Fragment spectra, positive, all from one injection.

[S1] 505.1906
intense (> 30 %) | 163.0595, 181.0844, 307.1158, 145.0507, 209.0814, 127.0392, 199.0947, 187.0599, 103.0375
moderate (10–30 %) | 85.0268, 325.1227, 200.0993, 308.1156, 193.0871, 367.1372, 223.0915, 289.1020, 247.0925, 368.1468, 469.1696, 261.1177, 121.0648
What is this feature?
Tentative composition C22H33O13+. It comes off at 2.2 min.

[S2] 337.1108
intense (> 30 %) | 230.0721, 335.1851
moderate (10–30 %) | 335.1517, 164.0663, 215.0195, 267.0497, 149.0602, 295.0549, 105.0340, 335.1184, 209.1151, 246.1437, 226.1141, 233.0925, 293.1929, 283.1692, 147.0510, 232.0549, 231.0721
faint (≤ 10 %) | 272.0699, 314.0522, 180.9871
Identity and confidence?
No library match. No confident formula. It comes off at 3.1 min.

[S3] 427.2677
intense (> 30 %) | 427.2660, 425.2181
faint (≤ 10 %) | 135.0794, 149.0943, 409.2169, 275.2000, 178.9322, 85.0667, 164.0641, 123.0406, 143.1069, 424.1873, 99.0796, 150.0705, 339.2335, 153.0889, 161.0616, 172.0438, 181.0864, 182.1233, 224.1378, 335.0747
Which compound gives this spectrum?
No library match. No confident formula. Low-mass fragments fit 143.1069 C8H15O2+. It comes off at 3.8 min.

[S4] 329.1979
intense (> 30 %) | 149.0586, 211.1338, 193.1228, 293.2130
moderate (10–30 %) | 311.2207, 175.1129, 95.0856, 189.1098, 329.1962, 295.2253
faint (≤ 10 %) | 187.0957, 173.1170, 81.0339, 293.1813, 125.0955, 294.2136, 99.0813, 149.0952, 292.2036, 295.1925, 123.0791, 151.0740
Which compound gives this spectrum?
Tentative composition C17H29O6+. This spectrum alone may not be enough to confirm it. It comes off at 4.3 min.

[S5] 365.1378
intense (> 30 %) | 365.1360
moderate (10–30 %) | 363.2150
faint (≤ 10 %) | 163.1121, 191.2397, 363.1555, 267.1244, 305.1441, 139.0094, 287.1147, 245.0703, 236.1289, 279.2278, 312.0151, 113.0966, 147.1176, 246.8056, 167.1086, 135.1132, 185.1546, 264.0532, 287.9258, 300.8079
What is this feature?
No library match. No confident formula. Low-mass fragments fit 163.1121 C11H15O+, 147.1176 C11H15+, 113.0966 C7H13O+. It comes off at 4.7 min.

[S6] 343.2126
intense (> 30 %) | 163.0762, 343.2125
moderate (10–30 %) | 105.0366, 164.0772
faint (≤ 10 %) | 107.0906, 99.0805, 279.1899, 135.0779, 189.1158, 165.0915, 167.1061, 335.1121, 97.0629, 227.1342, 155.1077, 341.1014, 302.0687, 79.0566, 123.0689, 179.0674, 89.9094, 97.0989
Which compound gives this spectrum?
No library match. Candidate ion formulas, none certain: C19H27N4O2+ (score 0.13, explains 46%). Low-mass fragments fit 155.1077 C9H15O2+. It comes off at 4.8 min.

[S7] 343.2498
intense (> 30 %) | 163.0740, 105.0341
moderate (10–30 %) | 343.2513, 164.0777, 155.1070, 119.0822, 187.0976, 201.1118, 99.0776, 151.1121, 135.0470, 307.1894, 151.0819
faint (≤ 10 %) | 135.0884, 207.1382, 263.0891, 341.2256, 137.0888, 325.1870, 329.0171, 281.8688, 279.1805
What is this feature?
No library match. No confident formula. Low-mass fragments fit 155.1070 C9H15O2+, 151.1121 C10H15O+. It comes off at 5.2 min.

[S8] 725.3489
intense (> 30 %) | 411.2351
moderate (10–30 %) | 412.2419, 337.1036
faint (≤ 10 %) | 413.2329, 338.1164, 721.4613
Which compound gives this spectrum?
Tentative composition C38H54NaO12+. Confidence 0.52. It comes off at 5.4 min.
Annotated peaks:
m/z 337.1036 C18H18NaO5+
m/z 411.2351 C20H36NaO7+
m/z 413.2329 C25H33O5+

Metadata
Source: Homo sapiens
Acquired on: maXis
Material: feces
Study: Danone fermentation study
